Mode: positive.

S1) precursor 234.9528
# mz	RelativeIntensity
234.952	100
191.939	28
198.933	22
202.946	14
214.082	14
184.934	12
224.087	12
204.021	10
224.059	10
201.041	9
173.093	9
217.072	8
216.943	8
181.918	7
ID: Neutral losses: H2O to 216.943, 2 H2O to 198.933. No confident formula. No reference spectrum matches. Elutes at 3.0 min.

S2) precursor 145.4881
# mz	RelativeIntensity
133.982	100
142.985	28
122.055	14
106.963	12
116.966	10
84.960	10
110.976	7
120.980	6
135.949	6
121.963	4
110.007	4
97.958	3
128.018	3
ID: Reads as inorganic or metal-containing ion. A better scan would help confirm this. (p = 0.77). Elutes at 3.5 min.

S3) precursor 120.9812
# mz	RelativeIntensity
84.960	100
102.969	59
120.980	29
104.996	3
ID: Reads as inorganic or metal-containing ion. A better scan would help confirm this. (p = 0.77). Elutes at 3.4 min.

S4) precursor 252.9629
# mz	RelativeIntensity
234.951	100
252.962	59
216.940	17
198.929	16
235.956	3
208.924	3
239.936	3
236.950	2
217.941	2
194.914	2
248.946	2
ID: Reads as inorganic or metal-containing ion. (p = 0.80). Elutes at 2.9 min.

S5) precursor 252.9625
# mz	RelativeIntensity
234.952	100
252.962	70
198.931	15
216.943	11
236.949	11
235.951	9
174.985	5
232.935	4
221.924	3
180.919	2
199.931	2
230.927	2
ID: Reads as inorganic or metal-containing ion. (p = 0.80). Elutes at 3.5 min.

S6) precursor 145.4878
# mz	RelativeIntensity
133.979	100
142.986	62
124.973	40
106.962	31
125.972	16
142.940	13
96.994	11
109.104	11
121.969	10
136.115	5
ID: Reads as inorganic or metal-containing ion. (p = 0.80). Elutes at 3.1 min.

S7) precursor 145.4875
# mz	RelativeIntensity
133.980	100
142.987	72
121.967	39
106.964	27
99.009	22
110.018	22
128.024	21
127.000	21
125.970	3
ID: Reads as inorganic or metal-containing ion. (p = 0.80). Elutes at 3.4 min.

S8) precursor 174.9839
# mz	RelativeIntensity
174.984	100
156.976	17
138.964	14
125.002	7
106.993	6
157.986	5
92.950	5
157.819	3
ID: Reads as inorganic or metal-containing ion. A better scan would help confirm this. (p = 0.77). Elutes at 2.9 min.

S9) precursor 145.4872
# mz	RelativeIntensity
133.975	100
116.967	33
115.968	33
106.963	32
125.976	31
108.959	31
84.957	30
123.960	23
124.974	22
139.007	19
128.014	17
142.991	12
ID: Reads as inorganic or metal-containing ion. A better scan would help confirm this. (p = 0.74). Elutes at 3.5 min.

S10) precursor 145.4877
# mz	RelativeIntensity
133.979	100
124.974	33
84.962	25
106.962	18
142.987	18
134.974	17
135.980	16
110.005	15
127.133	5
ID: Reads as inorganic or metal-containing ion. (p = 0.80). Elutes at 2.9 min.

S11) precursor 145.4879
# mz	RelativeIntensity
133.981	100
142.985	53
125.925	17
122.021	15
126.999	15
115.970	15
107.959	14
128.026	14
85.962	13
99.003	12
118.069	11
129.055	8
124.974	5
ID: Reads as inorganic or metal-containing ion. A better scan would help confirm this. (p = 0.69). Elutes at 3.0 min.

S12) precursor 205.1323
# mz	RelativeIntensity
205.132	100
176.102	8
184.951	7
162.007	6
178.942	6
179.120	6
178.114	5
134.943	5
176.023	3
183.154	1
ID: Best ion formula, uncertain: C10H18N2NaO+. A better scan would help confirm this. Elutes at 3.3 min.

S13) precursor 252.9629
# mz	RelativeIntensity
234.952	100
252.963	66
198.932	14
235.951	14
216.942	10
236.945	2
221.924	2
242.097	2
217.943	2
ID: Reads as inorganic or metal-containing ion. (p = 0.80). Elutes at 2.7 min.

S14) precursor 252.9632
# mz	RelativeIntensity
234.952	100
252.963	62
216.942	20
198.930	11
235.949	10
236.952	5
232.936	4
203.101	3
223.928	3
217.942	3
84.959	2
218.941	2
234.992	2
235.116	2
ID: Reads as inorganic or metal-containing ion. (p = 0.80). Elutes at 3.5 min.

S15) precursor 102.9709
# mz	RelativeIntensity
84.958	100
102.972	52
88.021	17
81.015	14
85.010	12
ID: Reads as inorganic or metal-containing ion. A better scan would help confirm this. (p = 0.78). Elutes at 2.7 min.

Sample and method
Sample origin: Homo sapiens
Acquired on: maXis
Extract: ethanol-water 1:1
Material: facial skin swab
Clinical group: healthy
Method: C18 reverse phase, ESI positive, maXis
Study: Shiseido skin samples
